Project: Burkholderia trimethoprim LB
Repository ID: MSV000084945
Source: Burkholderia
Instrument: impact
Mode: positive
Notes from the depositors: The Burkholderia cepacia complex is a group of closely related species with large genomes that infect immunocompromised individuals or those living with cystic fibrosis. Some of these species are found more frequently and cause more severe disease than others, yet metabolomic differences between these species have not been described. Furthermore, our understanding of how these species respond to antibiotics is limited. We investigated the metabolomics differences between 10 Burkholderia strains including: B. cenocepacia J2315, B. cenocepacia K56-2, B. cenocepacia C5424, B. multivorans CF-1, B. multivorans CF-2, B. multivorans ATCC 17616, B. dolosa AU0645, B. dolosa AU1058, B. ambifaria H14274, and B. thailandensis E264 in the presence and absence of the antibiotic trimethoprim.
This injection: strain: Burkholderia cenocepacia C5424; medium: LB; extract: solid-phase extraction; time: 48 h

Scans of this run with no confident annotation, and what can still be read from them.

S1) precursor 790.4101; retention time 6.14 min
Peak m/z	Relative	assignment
70.065	20	C4H8N+
120.080	19	C8H10N+
127.085	5	C6H11N2O+
136.075	18	C8H10NO+
155.081	22	C7H11N2O2+
217.133	13	C13H17N2O+
229.154	100
230.157	10
233.128	28	C13H17N2O2+
245.128	12	C14H17N2O2+
252.134	6	C12H18N3O3+
261.123	27	C14H17N2O3+
262.127	5
270.145	5
286.175	42
287.179	5
337.223	6
383.229	54
384.231	11
390.181	6
408.192	5
790.413	87	precursor
ID: Likely CCC(C)C(NC(=O)C1CCCN1C(=O)CNC(=O)C1CCCN1C(=O)C(Cc1ccccc1)NC(=O)C1CCCN1C(=O)C(N)Cc1ccc(O)cc1)C(=O)O or a close isomer (C41H55N7O9, [M+H]+).
Possible structures for C41H55N7O9 [M+H]+ (probability): CCC(C)C(NC(=O)C1CCCN1C(=O)CNC(=O)C1CCCN1C(=O)C(Cc1ccccc1)NC(=O)C1CCCN1C(=O)C(N)Cc1ccc(O)cc1)C(=O)O, p=0.73; something else, p=0.27

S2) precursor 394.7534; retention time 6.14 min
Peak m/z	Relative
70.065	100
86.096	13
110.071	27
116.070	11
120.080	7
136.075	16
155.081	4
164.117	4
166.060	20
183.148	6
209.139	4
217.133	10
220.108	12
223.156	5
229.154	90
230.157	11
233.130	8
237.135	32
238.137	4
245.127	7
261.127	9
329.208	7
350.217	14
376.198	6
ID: Fragments with one fitting formula: 120.080 C8H10N+, 116.070 C5H10NO2+, 86.096 C5H12N+, 70.065 C4H8N+. Often a marker: 70.065 (proline immonium); isomers are possible. Formula: undetermined. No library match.

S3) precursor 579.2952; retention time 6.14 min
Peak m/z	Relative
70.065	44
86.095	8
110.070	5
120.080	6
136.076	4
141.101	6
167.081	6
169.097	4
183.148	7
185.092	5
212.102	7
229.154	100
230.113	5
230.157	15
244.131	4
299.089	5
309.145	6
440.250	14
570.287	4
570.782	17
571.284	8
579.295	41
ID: Fragments with one fitting formula: 120.080 C8H10N+, 86.095 C5H12N+, 70.065 C4H8N+. Often a marker: 70.065 (proline immonium); isomers are possible. Formula: undetermined. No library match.

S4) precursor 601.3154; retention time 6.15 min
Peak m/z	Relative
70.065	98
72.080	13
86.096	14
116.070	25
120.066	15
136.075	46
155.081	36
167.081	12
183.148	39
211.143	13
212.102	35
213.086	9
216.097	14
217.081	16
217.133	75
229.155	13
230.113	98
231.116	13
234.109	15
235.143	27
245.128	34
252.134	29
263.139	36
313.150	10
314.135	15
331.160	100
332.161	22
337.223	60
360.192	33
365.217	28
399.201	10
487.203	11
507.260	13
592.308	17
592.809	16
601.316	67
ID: Fragments with one fitting formula: 120.066 C4H10NO3+, 116.070 C5H10NO2+, 86.096 C5H12N+, 72.080 C4H10N+, 70.065 C4H8N+. Often a marker: 70.065 (proline immonium); isomers are possible. Formula: undetermined. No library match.

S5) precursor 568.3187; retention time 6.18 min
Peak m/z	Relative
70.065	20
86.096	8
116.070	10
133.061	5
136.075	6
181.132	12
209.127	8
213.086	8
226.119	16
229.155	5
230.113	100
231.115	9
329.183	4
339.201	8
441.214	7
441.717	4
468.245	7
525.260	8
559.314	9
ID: Fragments with one fitting formula: 116.070 C5H10NO2+, 86.096 C5H12N+, 70.065 C4H8N+. Often a marker: 70.065 (proline immonium); isomers are possible. Formula: undetermined. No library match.

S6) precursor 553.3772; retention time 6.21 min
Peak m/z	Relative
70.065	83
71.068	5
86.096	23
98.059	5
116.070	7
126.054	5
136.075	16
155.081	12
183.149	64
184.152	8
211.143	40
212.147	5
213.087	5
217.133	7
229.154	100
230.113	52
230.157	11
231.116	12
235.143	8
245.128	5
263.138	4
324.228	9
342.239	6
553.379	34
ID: Ion C28H50N5O6+, likely [M+H]+ of C28H49N5O6; structure open. The selected precursor is its M+1 isotope peak.

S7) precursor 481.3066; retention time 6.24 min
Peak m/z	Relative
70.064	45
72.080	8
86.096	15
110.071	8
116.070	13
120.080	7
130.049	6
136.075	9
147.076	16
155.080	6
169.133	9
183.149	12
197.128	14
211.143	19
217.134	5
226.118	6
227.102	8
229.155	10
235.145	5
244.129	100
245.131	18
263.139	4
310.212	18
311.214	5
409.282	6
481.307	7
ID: Fragments with one fitting formula: 130.049 C5H8NO3+, 120.080 C8H10N+, 116.070 C5H10NO2+, 86.096 C5H12N+, 72.080 C4H10N+, 70.064 C4H8N+. Often a marker: 70.064 (proline immonium); isomers are possible. Formula: undetermined. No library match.

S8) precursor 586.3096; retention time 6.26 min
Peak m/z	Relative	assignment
70.064	55	C4H8N+
72.080	8	C4H10N+
86.096	19	C5H12N+
120.080	5	C8H10N+
136.075	30	C8H10NO+
155.081	19	C7H11N2O2+
183.148	32	C10H19N2O+
184.108	5	C8H14N3O2+
187.071	7	C7H11N2O4+
204.097	17	C7H14N3O4+
211.143	12	C11H19N2O2+
212.102	20	C9H14N3O3+
217.133	22	C13H17N2O+
229.154	11
230.113	12	C9H16N3O4+
231.123	6
235.144	24	C13H19N2O2+
240.169	7	C12H22N3O2+
244.128	5	C10H18N3O4+
245.128	24	C14H17N2O2+
252.133	13	C12H18N3O3+
259.118	6
263.139	24	C14H19N2O3+
284.124	18	C12H18N3O5+
301.150	100
302.153	13
337.223	35
338.226	6
360.190	8	C19H26N3O4+
365.219	17
399.203	7
455.243	12
507.259	8
577.797	5
584.325	9
586.312	38	precursor
ID: Ion formula probably C26H44N5O10+. This spectrum alone may not be enough to confirm it.

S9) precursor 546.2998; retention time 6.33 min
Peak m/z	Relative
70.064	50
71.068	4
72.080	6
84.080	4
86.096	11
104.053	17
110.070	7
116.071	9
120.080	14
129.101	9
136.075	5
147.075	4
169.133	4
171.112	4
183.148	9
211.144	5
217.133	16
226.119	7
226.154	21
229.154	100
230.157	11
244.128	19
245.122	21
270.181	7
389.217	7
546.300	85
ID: Ion formula probably C30H44NO8+. This spectrum alone may not be enough to confirm it.

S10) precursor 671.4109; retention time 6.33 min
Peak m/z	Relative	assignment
70.064	25	C4H8N+
98.059	5	C5H8NO+
120.080	18	C8H10N+
126.054	12	C6H8NO2+
167.117	5	C9H15N2O+
171.148	6	C9H19N2O+
195.112	10	C10H15N2O2+
199.143	6	C10H19N2O2+
217.133	30	C13H17N2O+
229.155	6
245.128	32	C14H17N2O2+
263.139	12	C14H19N2O3+
279.170	21	C15H23N2O3+
342.181	7	C19H24N3O3+
360.191	20	C19H26N3O4+
361.195	4
376.223	31	C20H30N3O4+
377.226	7
473.276	100	C25H37N4O5+
474.279	26
671.412	53	precursor
ID: [M+H]+ of C35H54N6O7; a weak lead is CC(C)CC(NC(=O)C(Cc1ccccc1)NC(=O)C1CCCN1C(=O)C1CCCN1C(=O)C(NC(=O)C(N)C(C)C)C(C)C)C(=O)O or something close to it. Likely class: Polypeptides.
Possible structures for C35H54N6O7 [M+H]+ (probability): CC(C)CC(NC(=O)C(Cc1ccccc1)NC(=O)C1CCCN1C(=O)C1CCCN1C(=O)C(NC(=O)C(N)C(C)C)C(C)C)C(=O)O, p=0.57; CCC(C)C(NC(=O)C(Cc1ccccc1)NC(=O)C1CCCN1C(=O)C1CCCN1C(=O)C(NC(=O)C(N)C(C)C)C(C)C)C(=O)O (in silico), p=0.05; something else, p=0.38

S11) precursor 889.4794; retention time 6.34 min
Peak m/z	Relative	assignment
70.065	8	C4H8N+
155.081	9	C7H11N2O2+
217.133	21	C13H17N2O+
229.154	64
230.157	7
235.144	10	C13H19N2O2+
245.128	18	C14H17N2O2+
263.138	18	C14H19N2O3+
286.176	28
337.224	5
360.192	8
383.228	100
384.232	19
399.202	6
530.298	5
627.351	5
889.482	81	precursor
ID: [M+H]+ of C46H64N8O10; a weak lead is CCC(C)C(NC(=O)C1CCCN1C(=O)CNC(=O)C1CCCN1C(=O)C(Cc1ccccc1)NC(=O)C1CCCN1C(=O)C(Cc1ccc(O)cc1)NC(=O)C(N)C(C)C)C(=O)O or something close to it. Likely class: Carboxylic acids and derivatives.
Possible structures for C46H64N8O10 [M+H]+ (probability): CCC(C)C(NC(=O)C1CCCN1C(=O)CNC(=O)C1CCCN1C(=O)C(Cc1ccccc1)NC(=O)C1CCCN1C(=O)C(Cc1ccc(O)cc1)NC(=O)C(N)C(C)C)C(=O)O, p=0.38; something else, p=0.62

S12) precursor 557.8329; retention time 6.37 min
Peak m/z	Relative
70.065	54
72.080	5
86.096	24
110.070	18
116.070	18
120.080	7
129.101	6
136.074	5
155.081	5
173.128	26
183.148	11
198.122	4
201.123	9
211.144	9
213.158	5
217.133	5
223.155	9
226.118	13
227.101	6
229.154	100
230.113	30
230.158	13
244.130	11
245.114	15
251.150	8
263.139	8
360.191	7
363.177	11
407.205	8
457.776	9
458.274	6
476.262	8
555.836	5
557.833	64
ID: Fragments with one fitting formula: 120.080 C8H10N+, 116.070 C5H10NO2+, 110.070 C5H8N3+, 86.096 C5H12N+, 72.080 C4H10N+, 70.065 C4H8N+. Often a marker: 110.070 (histidine immonium), 86.096 (leucine or isoleucine immonium), 70.065 (proline immonium); isomers are possible. Formula: undetermined. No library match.

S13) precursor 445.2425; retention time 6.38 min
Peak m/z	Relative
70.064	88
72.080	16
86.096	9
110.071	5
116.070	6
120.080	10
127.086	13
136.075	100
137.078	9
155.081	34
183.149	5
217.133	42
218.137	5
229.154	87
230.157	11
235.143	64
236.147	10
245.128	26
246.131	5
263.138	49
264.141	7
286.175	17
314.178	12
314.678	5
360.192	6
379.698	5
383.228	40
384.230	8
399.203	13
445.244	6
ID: Fragments with one fitting formula: 120.080 C8H10N+, 116.070 C5H10NO2+, 86.096 C5H12N+, 72.080 C4H10N+, 70.064 C4H8N+. Often a marker: 70.064 (proline immonium); isomers are possible. Formula candidates: C23H33N4O5+ 0.13. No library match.

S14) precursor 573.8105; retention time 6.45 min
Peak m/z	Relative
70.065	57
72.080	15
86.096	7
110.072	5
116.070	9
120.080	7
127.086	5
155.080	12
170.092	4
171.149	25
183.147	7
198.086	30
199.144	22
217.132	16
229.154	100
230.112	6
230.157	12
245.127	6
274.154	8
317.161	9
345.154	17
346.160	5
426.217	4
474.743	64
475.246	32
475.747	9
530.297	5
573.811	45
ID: Fragments with one fitting formula: 120.080 C8H10N+, 116.070 C5H10NO2+, 86.096 C5H12N+, 72.080 C4H10N+, 70.065 C4H8N+. Often a marker: 70.065 (proline immonium); isomers are possible. Formula: undetermined. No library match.

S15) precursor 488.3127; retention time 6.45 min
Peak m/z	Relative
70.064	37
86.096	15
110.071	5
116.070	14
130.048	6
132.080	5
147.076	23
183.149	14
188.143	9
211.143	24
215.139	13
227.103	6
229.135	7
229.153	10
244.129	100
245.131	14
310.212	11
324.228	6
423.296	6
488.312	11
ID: Fragments with one fitting formula: 147.076 C5H11N2O3+, 132.080 C9H10N+, 116.070 C5H10NO2+, 86.096 C5H12N+, 70.064 C4H8N+. Often a marker: 86.096 (leucine or isoleucine immonium), 70.064 (proline immonium); isomers are possible. Formula: undetermined. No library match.
